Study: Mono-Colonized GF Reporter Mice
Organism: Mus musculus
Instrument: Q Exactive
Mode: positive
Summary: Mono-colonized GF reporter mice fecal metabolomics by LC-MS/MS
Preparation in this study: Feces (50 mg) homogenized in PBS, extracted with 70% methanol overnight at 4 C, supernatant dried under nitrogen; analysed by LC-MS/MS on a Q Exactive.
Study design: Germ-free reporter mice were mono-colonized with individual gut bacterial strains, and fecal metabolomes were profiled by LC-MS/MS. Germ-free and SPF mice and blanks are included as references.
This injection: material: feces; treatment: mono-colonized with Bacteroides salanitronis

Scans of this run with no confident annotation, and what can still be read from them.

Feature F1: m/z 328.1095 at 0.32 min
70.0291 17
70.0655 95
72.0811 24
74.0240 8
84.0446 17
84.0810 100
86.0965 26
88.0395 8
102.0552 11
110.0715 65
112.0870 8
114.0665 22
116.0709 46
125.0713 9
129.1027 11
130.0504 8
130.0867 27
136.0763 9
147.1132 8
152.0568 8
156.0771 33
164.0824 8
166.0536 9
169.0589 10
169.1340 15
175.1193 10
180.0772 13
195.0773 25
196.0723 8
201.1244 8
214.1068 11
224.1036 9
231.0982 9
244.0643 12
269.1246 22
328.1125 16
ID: Low-mass fragments fit 169.1340 C9H17N2O+, 156.0771 C6H10N3O2+, 147.1132 C6H15N2O2+, 136.0763 C8H10NO+, 129.1027 C6H13N2O+, 125.0713 C6H9N2O+, 116.0709 C5H10NO2+, 114.0665 C4H8N3O+, 112.0870 C5H10N3+, 110.0715 C5H8N3+, 102.0552 C4H8NO2+, 88.0395 C3H6NO2+, 86.0965 C5H12N+, 84.0810 C5H10N+, 84.0446 C4H6NO+, 74.0240 C2H4NO2+, 72.0811 C4H10N+, 70.0655 C4H8N+, 70.0291 C3H4NO+. Commonly read as 110.0715 (histidine immonium), 86.0965 (leucine or isoleucine immonium), 84.0810 (lysine or pipecolate immonium), though other structures fit. No confident formula. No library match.

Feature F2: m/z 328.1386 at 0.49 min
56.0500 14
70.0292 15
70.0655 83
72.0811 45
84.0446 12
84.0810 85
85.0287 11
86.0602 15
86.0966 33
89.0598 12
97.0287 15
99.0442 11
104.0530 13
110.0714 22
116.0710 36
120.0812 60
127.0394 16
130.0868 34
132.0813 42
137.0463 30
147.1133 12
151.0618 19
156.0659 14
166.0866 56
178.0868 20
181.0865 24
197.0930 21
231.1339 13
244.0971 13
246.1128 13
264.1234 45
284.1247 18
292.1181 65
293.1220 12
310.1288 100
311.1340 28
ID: Best ion formula, uncertain: C15H22NO7+. A better scan would help confirm this.
Assigned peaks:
  56.0500 = C3H6N+
  70.0292 = C3H4NO+
  70.0655 = C4H8N+
  72.0811 = C4H10N+
  84.0446 = C4H6NO+
  84.0810 = C5H10N+
  85.0287 = C4H5O2+
  86.0602 = C4H8NO+
  86.0966 = C5H12N+
  89.0598 = C4H9O2+
  97.0287 = C5H5O2+
  99.0442 = C5H7O2+
  116.0710 = C5H10NO2+
  120.0812 = C8H10N+
  127.0394 = C6H7O3+
  130.0868 = C6H12NO2+
  132.0813 = C9H10N+
  156.0659 = C7H10NO3+
  166.0866 = C9H12NO2+
  178.0868 = C10H12NO2+
  181.0865 = C10H13O3+
  244.0971 = C14H14NO3+ (CH8O4 lost)
  246.1128 = C14H16NO3+ (CH6O4 lost)
  264.1234 = C14H18NO4+ (CH2O2 + H2O lost)
  292.1181 = C15H18NO5+ (2 H2O lost)
  310.1288 = C15H20NO6+ (H2O lost)

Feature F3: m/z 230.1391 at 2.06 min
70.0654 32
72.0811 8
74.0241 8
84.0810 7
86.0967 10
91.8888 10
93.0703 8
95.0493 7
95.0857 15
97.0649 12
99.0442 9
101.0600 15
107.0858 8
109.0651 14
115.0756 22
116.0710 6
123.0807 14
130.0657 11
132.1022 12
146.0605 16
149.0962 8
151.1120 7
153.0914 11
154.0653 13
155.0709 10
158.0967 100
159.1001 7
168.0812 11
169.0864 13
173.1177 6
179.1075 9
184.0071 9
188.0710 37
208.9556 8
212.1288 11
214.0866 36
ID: C11H20NO4+; most likely C11H19NO4 as [M+H]+. No structure assigned.
Assigned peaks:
  70.0654 = C4H8N+
  72.0811 = C4H10N+
  74.0241 = C2H4NO2+
  84.0810 = C5H10N+
  86.0967 = C5H12N+
  93.0703 = C7H9+
  95.0493 = C6H7O+
  95.0857 = C7H11+
  97.0649 = C6H9O+
  99.0442 = C5H7O2+
  101.0600 = C5H9O2+
  107.0858 = C8H11+
  109.0651 = C7H9O+
  115.0756 = C6H11O2+
  116.0710 = C5H10NO2+
  123.0807 = C8H11O+
  130.0657 = C9H8N+
  132.1022 = C6H14NO2+ (C5H6O2 lost)
  146.0605 = C9H8NO+ (C2H12O3 lost)
  149.0962 = C10H13O+ (CH7NO3 lost)
  151.1120 = C10H15O+ (CH5NO3 lost)
  153.0914 = C9H13O2+ (C2H7NO2 lost)
  155.0709 = C8H11O3+ (C3H9NO lost)
  158.0967 = C11H12N+ (H8O4 lost)
  169.0864 = C9H13O3+ (C2H7NO lost)
  173.1177 = C9H17O3+ (C2H3NO lost)
  212.1288 = C11H18NO3+ (H2O lost)

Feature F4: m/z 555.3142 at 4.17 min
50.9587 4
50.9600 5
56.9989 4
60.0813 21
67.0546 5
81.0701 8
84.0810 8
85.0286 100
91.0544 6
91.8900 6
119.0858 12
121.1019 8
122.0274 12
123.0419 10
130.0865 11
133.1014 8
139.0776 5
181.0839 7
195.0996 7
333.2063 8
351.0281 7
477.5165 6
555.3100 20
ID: Best ion formula, uncertain: C28H47N2O7S+.
Assigned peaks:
  60.0813 = C3H10N+
  67.0546 = C5H7+
  81.0701 = C6H9+
  84.0810 = C5H10N+
  85.0286 = C4H5O2+
  91.0544 = C7H7+
  119.0858 = C9H11+
  121.1019 = C9H13+
  122.0274 = C3H8NO2S+
  130.0865 = C6H12NO2+
  133.1014 = C10H13+
  333.2063 = C20H29O4+
  555.3100 = precursor

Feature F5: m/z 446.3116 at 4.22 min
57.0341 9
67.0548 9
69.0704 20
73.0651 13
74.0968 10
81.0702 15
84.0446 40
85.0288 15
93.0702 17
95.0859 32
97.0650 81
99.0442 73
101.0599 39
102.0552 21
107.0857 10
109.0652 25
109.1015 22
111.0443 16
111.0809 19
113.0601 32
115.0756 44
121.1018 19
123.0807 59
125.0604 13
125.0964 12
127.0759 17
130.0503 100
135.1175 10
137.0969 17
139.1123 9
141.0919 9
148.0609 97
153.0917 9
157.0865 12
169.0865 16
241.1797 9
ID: Best ion formula, uncertain: C23H44NO7+.
Assigned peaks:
  57.0341 = C3H5O+
  67.0548 = C5H7+
  69.0704 = C5H9+
  73.0651 = C4H9O+
  74.0968 = C4H12N+
  81.0702 = C6H9+
  84.0446 = C4H6NO+
  85.0288 = C4H5O2+
  93.0702 = C7H9+
  95.0859 = C7H11+
  97.0650 = C6H9O+
  99.0442 = C5H7O2+
  101.0599 = C5H9O2+
  102.0552 = C4H8NO2+
  107.0857 = C8H11+
  109.0652 = C7H9O+
  109.1015 = C8H13+
  111.0443 = C6H7O2+
  111.0809 = C7H11O+
  113.0601 = C6H9O2+
  115.0756 = C6H11O2+
  121.1018 = C9H13+
  123.0807 = C8H11O+
  125.0604 = C7H9O2+
  125.0964 = C8H13O+
  127.0759 = C7H11O2+
  130.0503 = C5H8NO3+
  135.1175 = C10H15+
  137.0969 = C9H13O+
  139.1123 = C9H15O+
  141.0919 = C8H13O2+
  148.0609 = C5H10NO4+
  153.0917 = C9H13O2+
  157.0865 = C8H13O3+
  169.0865 = C9H13O3+
  241.1797 = C14H25O3+
